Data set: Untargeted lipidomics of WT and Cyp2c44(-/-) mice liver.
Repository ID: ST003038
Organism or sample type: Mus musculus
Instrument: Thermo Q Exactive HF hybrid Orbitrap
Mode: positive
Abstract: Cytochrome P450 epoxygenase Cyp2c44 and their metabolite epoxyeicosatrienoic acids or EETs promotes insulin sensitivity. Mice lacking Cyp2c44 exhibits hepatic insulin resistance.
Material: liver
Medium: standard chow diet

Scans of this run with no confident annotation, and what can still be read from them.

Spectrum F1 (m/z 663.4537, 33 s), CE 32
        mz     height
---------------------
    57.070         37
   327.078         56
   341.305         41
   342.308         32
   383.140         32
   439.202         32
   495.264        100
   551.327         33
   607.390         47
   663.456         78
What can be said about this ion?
Tentatively CC(C)(C)c1cc(OP(=O)(Oc2ccc(C(C)(C)C)cc2C(C)(C)C)Oc2ccc(C(C)(C)C)cc2C(C)(C)C)cc(C(C)(C)C)c1 or a related isomer (C42H63O4P, [M+H]+). (p = 0.51).
Peaks: 57.070 = C4H9+; 327.078 = C18H16O4P+; 383.140 = C22H24O4P+; 439.202 = C26H32O4P+; 495.264 = C30H40O4P+ (C12H24 lost); 551.327 = C34H48O4P+ (C8H16 lost); 607.390 = C38H56O4P+ (C4H8 lost); 663.456 = C42H64O4P+ precursor
Chance of each structure for C42H63O4P [M+H]+: Tris(2,4-di-tert-butylphenyl)phosphate, CC(C)(C)c1ccc(OP(=O)(Oc2ccc(C(C)(C)C)cc2C(C)(C)C)Oc2ccc(C(C)(C)C)cc2C(C)(C)C)c(C(C)(C)C)c1 30%; tris(3,5-ditert-butylphenyl) phosphate, CC(C)(C)c1cc(OP(=O)(Oc2cc(C(C)(C)C)cc(C(C)(C)C)c2)Oc2cc(C(C)(C)C)cc(C(C)(C)C)c2)cc(C(C)(C)C)c1 13%; tris(2,5-ditert-butylphenyl) phosphate, CC(C)(C)c1ccc(C(C)(C)C)c(OP(=O)(Oc2cc(C(C)(C)C)ccc2C(C)(C)C)Oc2cc(C(C)(C)C)ccc2C(C)(C)C)c1 8%; tris(3,4-ditert-butylphenyl) phosphate, CC(C)(C)c1ccc(OP(=O)(Oc2ccc(C(C)(C)C)c(C(C)(C)C)c2)Oc2ccc(C(C)(C)C)c(C(C)(C)C)c2)cc1C(C)(C)C 4%; CC(C)(C)c1cc(OP(=O)(Oc2ccc(C(C)(C)C)cc2C(C)(C)C)Oc2ccc(C(C)(C)C)cc2C(C)(C)C)cc(C(C)(C)C)c1 4%; something else 41%

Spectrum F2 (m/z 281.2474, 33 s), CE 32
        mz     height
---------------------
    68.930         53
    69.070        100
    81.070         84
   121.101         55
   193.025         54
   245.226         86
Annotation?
The ion is C18H33O2+. (p = 0.99).
Peaks: 69.070 = C5H9+; 81.070 = C6H9+; 245.226 = C18H29+ (2 H2O lost)

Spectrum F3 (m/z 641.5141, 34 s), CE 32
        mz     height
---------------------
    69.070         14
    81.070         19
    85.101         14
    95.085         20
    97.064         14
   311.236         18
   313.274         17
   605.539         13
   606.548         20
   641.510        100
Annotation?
The ion is C41H69O5+. Class: Glycerolipids. A better scan would help confirm this. (p = 0.97).
Peaks: 69.070 = C5H9+; 81.070 = C6H9+; 85.101 = C6H13+; 95.085 = C7H11+; 97.064 = C6H9O+; 311.236 = C22H31O+; 313.274 = C19H37O3+; 641.510 = C41H69O5+ precursor

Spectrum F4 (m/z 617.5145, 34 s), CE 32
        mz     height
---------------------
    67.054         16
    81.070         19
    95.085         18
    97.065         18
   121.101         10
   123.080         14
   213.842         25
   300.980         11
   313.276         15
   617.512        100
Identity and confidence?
Best ion formula, uncertain: C39H69O5+. (p = 0.55).
Peaks: 67.054 = C5H7+; 81.070 = C6H9+; 95.085 = C7H11+; 97.065 = C6H9O+; 617.512 = C39H69O5+ precursor

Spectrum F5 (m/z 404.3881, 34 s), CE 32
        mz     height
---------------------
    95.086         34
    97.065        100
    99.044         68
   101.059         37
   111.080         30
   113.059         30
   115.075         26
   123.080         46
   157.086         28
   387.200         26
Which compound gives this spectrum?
Fragments with one fitting formula: 95.086 C7H11+. No formula scored well. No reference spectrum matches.

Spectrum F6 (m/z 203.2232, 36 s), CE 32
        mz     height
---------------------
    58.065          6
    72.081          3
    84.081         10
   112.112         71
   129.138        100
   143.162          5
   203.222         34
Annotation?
C10H27N4+; most likely C10H26N4 as [M+H]+. No structure assigned. Class: Organonitrogen compounds. (p = 1.00).
Peaks: 58.065 = C3H8N+ (C7H19N3 lost); 84.081 = C5H10N+ (C5H17N3 lost); 129.138 = C7H17N2+ (C3H10N2 lost); 203.222 = C10H27N4+ precursor
Chance of each structure for C10H26N4 [M+H]+: Spermine, NCCCNCCCCNCCCN 30%; something else 70%

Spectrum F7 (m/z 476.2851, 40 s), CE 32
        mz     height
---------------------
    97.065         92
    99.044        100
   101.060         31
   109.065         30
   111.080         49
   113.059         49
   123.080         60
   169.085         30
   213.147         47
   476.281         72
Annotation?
Candidate ion formulas, none certain: C23H42NO9+ (score 0.58, explains 96%). If C23H42NO9+: fragment formulas: 213.147 C12H21O3+, 169.085 C9H13O3+, 113.059 C6H9O2+, 111.080 C7H11O+, 109.065 C7H9O+, 101.060 C5H9O2+, 99.044 C5H7O2+, 97.065 C6H9O+. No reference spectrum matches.

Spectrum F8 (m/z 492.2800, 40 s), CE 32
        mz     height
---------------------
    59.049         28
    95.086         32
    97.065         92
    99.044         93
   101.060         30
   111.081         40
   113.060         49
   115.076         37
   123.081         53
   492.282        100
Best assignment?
Candidate ion formulas, none certain: C23H42NO10+ (score 0.56, explains 100%); C27H42NO5S+ (score 0.11, explains 100%). If C23H42NO10+: fragments: 115.076 C6H11O2+, 113.060 C6H9O2+, 111.081 C7H11O+, 101.060 C5H9O2+, 99.044 C5H7O2+, 97.065 C6H9O+, 95.086 C7H11+, 59.049 C3H7O+. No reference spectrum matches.

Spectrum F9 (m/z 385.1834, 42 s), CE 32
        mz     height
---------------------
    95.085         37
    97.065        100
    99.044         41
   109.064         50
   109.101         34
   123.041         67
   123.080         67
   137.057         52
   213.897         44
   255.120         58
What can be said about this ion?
Fragments with one fitting formula: 109.101 C8H13+, 95.085 C7H11+. No formula scored well. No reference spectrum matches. The spectrum may be mixed.

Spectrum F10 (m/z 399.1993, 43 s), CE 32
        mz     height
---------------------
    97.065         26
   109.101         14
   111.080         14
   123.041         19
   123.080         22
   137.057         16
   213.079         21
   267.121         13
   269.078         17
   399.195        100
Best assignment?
Fragments with one fitting formula: 109.101 C8H13+. No formula scored well. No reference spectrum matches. The spectrum may be mixed.

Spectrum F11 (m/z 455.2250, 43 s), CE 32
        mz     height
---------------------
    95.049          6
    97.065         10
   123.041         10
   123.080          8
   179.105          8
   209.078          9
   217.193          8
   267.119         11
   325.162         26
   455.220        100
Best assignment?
Candidate ion formulas, none certain: C21H36NaO9+ (score 0.12, explains 87%). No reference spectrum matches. The spectrum may be mixed.

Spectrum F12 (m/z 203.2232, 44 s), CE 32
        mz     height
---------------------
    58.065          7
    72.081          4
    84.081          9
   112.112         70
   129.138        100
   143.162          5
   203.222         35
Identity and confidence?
C10H27N4+; most likely C10H26N4 as [M+H]+. No structure assigned. Class: Organonitrogen compounds. (p = 1.00).
Peaks: 58.065 = C3H8N+ (C7H19N3 lost); 72.081 = C4H10N+ (C6H17N3 lost); 84.081 = C5H10N+ (C5H17N3 lost); 129.138 = C7H17N2+ (C3H10N2 lost); 203.222 = C10H27N4+ precursor
Chance of each structure for C10H26N4 [M+H]+: Spermine, NCCCNCCCCNCCCN 30%; something else 70%

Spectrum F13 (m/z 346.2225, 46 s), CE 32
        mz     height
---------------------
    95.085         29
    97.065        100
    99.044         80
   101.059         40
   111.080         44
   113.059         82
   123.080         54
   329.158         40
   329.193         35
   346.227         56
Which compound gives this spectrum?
Candidate ion formulas, none certain: C17H32NO6+ (score 0.90, explains 86%). If C17H32NO6+: main product ions: 113.059 C6H9O2+, 111.080 C7H11O+, 101.059 C5H9O2+, 99.044 C5H7O2+, 97.065 C6H9O+, 95.085 C7H11+. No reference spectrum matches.

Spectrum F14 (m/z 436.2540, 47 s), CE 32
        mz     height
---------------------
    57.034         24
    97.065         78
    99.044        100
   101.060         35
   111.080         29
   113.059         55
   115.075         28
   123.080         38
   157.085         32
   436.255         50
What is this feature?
C20H38NO9+; most likely C20H34O9 as [M+NH4]+. No structure assigned. (p = 0.82).
Peaks: 57.034 = C3H5O+; 97.065 = C6H9O+; 99.044 = C5H7O2+; 101.060 = C5H9O2+; 111.080 = C7H11O+; 113.059 = C6H9O2+; 115.075 = C6H11O2+; 157.085 = C8H13O3+; 436.255 = C20H38NO9+ precursor

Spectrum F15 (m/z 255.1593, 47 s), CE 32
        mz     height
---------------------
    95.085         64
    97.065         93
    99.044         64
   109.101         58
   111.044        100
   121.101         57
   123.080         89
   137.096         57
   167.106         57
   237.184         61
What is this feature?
C14H23O4+; most likely C14H22O4 as [M+H]+. No structure assigned. (p = 0.77) The spectrum may be mixed.
Peaks: 95.085 = C7H11+ (C7H12O4 lost); 97.065 = C6H9O+ (C8H14O3 lost); 99.044 = C5H7O2+ (C9H16O2 lost); 109.101 = C8H13+ (C6H10O4 lost); 111.044 = C6H7O2+ (C8H16O2 lost); 137.096 = C9H13O+ (C5H10O3 lost); 167.106 = C10H15O2+ (C4H8O2 lost)

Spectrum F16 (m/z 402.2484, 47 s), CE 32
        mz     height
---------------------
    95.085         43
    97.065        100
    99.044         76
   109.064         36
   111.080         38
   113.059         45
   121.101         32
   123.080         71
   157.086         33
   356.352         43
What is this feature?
Best ion formula, uncertain: C20H36NO7+. (p = 0.76).
Peaks: 95.085 = C7H11+; 97.065 = C6H9O+; 99.044 = C5H7O2+; 109.064 = C7H9O+; 111.080 = C7H11O+; 113.059 = C6H9O2+; 157.086 = C8H13O3+

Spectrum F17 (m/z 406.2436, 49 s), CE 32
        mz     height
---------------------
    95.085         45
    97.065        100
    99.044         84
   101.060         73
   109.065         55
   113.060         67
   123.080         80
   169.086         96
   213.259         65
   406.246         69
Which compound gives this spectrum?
C19H36NO8+; most likely C19H32O8 as [M+NH4]+. No structure assigned. (p = 0.88).
Peaks: 95.085 = C7H11+; 97.065 = C6H9O+; 99.044 = C5H7O2+; 101.060 = C5H9O2+; 109.065 = C7H9O+; 113.060 = C6H9O2+; 169.086 = C9H13O3+; 406.246 = C19H36NO8+ precursor

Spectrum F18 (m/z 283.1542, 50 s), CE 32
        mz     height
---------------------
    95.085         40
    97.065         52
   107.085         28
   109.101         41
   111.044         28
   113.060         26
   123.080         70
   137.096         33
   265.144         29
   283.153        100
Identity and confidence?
C15H23O5+; most likely C15H22O5 as [M+H]+. No structure assigned. (p = 0.77) The spectrum may be mixed.
Peaks: 95.085 = C7H11+ (C8H12O5 lost); 97.065 = C6H9O+ (C9H14O4 lost); 107.085 = C8H11+ (C7H12O5 lost); 109.101 = C8H13+ (C7H10O5 lost); 111.044 = C6H7O2+ (C9H16O3 lost); 113.060 = C6H9O2+ (C9H14O3 lost); 137.096 = C9H13O+ (C6H10O4 lost); 265.144 = C15H21O4+ (H2O lost); 283.153 = C15H23O5+ precursor

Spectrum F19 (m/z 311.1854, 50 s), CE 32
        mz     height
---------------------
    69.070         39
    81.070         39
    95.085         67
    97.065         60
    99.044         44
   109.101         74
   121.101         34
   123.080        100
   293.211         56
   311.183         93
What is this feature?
Best ion formula, uncertain: C15H28NaO5+. (p = 0.50) The spectrum may be mixed.
Peaks: 69.070 = C5H9+; 81.070 = C6H9+; 95.085 = C7H11+; 97.065 = C6H9O+; 99.044 = C5H7O2+; 109.101 = C8H13+; 311.183 = C15H28NaO5+ precursor

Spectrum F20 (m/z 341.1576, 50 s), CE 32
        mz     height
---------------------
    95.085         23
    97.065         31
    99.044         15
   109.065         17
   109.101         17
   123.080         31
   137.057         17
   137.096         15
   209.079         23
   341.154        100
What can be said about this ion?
C15H26NaO7+; most likely C15H26O7 as [M+Na]+. No structure assigned. (p = 0.73) The spectrum may be mixed.
Peaks: 95.085 = C7H11+; 97.065 = C6H9O+; 99.044 = C5H7O2+; 109.065 = C7H9O+; 109.101 = C8H13+; 137.057 = C6H10NaO2+; 137.096 = C9H13O+; 209.079 = C9H14NaO4+ (C6H12O3 lost); 341.154 = C15H26NaO7+ precursor

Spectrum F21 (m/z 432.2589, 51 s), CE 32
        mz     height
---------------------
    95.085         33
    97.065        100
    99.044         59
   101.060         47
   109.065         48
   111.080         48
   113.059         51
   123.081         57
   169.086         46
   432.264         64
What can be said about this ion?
Candidate ion formulas, none certain: C21H38NO8+ (score 0.68, explains 100%). If C21H38NO8+: peaks explained: 169.086 C9H13O3+, 113.059 C6H9O2+, 111.080 C7H11O+, 109.065 C7H9O+, 101.060 C5H9O2+, 99.044 C5H7O2+, 97.065 C6H9O+, 95.085 C7H11+. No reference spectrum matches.

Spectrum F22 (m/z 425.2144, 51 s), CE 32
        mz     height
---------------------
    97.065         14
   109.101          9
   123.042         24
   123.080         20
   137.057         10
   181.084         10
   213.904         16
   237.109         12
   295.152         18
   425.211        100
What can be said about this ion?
C20H34NaO8+; most likely C20H34O8 as [M+Na]+. No structure assigned. (p = 0.74) The spectrum may be mixed.
Peaks: 97.065 = C6H9O+; 109.101 = C8H13+; 123.042 = C5H8NaO2+; 137.057 = C6H10NaO2+; 181.084 = C8H14NaO3+; 237.109 = C11H18NaO4+ (C9H16O4 lost); 425.211 = C20H34NaO8+ precursor

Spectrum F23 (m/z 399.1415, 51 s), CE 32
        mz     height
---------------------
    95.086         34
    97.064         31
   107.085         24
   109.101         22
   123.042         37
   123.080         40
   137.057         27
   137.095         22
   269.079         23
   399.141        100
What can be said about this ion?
Best ion formula, uncertain: C17H28KO8+. Another ion of the same compound would help confirm this. (p = 0.89) The spectrum may be mixed.
Peaks: 95.086 = C7H11+; 97.064 = C6H9O+; 107.085 = C8H11+; 109.101 = C8H13+; 137.095 = C9H13O+; 269.079 = C11H18KO5+ (C6H10O3 lost); 399.141 = C17H28KO8+ precursor

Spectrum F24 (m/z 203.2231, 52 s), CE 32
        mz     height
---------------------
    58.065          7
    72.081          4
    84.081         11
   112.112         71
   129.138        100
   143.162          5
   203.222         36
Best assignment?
C10H27N4+; most likely C10H26N4 as [M+H]+. No structure assigned. Class: Organonitrogen compounds. (p = 1.00).
Peaks: 58.065 = C3H8N+ (C7H19N3 lost); 84.081 = C5H10N+ (C5H17N3 lost); 129.138 = C7H17N2+ (C3H10N2 lost); 203.222 = C10H27N4+ precursor
Chance of each structure for C10H26N4 [M+H]+: Spermine, NCCCNCCCCNCCCN 30%; something else 70%

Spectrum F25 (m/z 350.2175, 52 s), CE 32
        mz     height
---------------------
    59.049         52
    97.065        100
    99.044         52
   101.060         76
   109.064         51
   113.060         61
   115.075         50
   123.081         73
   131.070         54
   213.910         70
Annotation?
Candidate ion formulas, none certain: C16H32NO7+ (score 0.59, explains 89%). If C16H32NO7+: fragments: 131.070 C6H11O3+, 115.075 C6H11O2+, 113.060 C6H9O2+, 109.064 C7H9O+, 101.060 C5H9O2+, 99.044 C5H7O2+, 97.065 C6H9O+, 59.049 C3H7O+. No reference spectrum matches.

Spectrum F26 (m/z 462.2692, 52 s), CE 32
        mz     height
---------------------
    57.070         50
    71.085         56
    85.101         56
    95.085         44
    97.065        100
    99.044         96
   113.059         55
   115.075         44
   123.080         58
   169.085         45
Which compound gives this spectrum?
Candidate ion formulas, none certain: C22H40NO9+ (score 0.60, explains 100%). If C22H40NO9+: fragments: 169.085 C9H13O3+, 115.075 C6H11O2+, 113.059 C6H9O2+, 99.044 C5H7O2+, 97.065 C6H9O+, 95.085 C7H11+, 85.101 C6H13+, 71.085 C5H11+, 57.070 C4H9+. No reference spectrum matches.

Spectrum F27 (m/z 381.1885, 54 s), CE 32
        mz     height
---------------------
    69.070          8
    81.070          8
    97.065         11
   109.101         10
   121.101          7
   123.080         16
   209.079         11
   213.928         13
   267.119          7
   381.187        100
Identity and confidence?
C18H30NaO7+; most likely C18H30O7 as [M+Na]+. No structure assigned. (p = 0.82) The spectrum may be mixed.
Peaks: 69.070 = C5H9+; 81.070 = C6H9+; 97.065 = C6H9O+; 109.101 = C8H13+; 209.079 = C9H14NaO4+ (C9H16O3 lost); 267.119 = C12H20NaO5+ (C6H10O2 lost); 381.187 = C18H30NaO7+ precursor

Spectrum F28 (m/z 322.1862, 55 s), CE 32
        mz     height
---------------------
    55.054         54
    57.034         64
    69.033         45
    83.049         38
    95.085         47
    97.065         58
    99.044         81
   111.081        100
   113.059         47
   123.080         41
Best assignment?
C14H28NO7+; most likely C14H24O7 as [M+NH4]+. No structure assigned. (p = 0.75).
Peaks: 55.054 = C4H7+; 57.034 = C3H5O+; 69.033 = C4H5O+; 83.049 = C5H7O+; 95.085 = C7H11+; 97.065 = C6H9O+; 99.044 = C5H7O2+; 111.081 = C7H11O+; 113.059 = C6H9O2+

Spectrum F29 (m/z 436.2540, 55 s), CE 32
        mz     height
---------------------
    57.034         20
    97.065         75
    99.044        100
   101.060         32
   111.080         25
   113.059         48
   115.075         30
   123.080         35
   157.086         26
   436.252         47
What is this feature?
C20H38NO9+; most likely C20H34O9 as [M+NH4]+. No structure assigned. (p = 0.83).
Peaks: 57.034 = C3H5O+; 97.065 = C6H9O+; 99.044 = C5H7O2+; 101.060 = C5H9O2+; 111.080 = C7H11O+; 113.059 = C6H9O2+; 115.075 = C6H11O2+; 157.086 = C8H13O3+; 436.252 = C20H38NO9+ precursor

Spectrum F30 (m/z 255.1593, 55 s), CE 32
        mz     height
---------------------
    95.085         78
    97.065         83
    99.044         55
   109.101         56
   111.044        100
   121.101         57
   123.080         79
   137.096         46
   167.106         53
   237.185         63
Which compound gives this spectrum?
C14H23O4+; most likely C14H22O4 as [M+H]+. No structure assigned. (p = 0.78) The spectrum may be mixed.
Peaks: 95.085 = C7H11+ (C7H12O4 lost); 97.065 = C6H9O+ (C8H14O3 lost); 99.044 = C5H7O2+ (C9H16O2 lost); 109.101 = C8H13+ (C6H10O4 lost); 111.044 = C6H7O2+ (C8H16O2 lost); 137.096 = C9H13O+ (C5H10O3 lost); 167.106 = C10H15O2+ (C4H8O2 lost)

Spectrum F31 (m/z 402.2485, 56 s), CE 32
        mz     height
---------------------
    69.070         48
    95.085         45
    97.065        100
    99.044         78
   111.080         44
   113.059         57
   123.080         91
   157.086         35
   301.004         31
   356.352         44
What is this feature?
Best ion formula, uncertain: C20H36NO7+. (p = 0.80).
Peaks: 69.070 = C5H9+; 95.085 = C7H11+; 97.065 = C6H9O+; 99.044 = C5H7O2+; 111.080 = C7H11O+; 113.059 = C6H9O2+; 157.086 = C8H13O3+

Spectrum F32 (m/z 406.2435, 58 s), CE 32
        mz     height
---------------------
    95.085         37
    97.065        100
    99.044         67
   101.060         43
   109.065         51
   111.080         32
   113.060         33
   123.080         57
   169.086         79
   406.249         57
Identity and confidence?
Candidate ion formulas, none certain: C19H36NO8+ (score 0.85, explains 91%). If C19H36NO8+: main product ions: 169.086 C9H13O3+, 113.060 C6H9O2+, 111.080 C7H11O+, 109.065 C7H9O+, 101.060 C5H9O2+, 99.044 C5H7O2+, 97.065 C6H9O+, 95.085 C7H11+. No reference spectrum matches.

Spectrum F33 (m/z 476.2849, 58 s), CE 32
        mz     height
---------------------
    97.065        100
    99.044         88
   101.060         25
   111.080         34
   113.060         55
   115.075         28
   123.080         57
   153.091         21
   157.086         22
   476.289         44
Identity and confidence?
Best ion formula, uncertain: C23H42NO9+. (p = 0.55).
Peaks: 97.065 = C6H9O+; 99.044 = C5H7O2+; 101.060 = C5H9O2+; 111.080 = C7H11O+; 113.060 = C6H9O2+; 115.075 = C6H11O2+; 153.091 = C9H13O2+; 157.086 = C8H13O3+; 476.289 = C23H42NO9+ precursor

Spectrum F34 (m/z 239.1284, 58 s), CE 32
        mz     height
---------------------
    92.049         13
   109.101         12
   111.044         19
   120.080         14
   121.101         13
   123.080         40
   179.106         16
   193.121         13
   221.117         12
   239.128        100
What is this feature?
Losses from the precursor: C2H4O2 to 179.106. Candidate ion formulas, none certain: C13H19O4+ (score 0.93, explains 85%). If right, neutral C13H18O4, [M+H]+. If C13H19O4+: fragment formulas: 221.117 C13H17O3+, 193.121 C12H17O2+, 179.106 C11H15O2+, 111.044 C6H7O2+, 109.101 C8H13+. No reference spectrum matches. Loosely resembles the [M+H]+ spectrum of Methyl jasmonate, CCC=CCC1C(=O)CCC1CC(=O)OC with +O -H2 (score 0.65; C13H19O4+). The spectrum may be mixed.
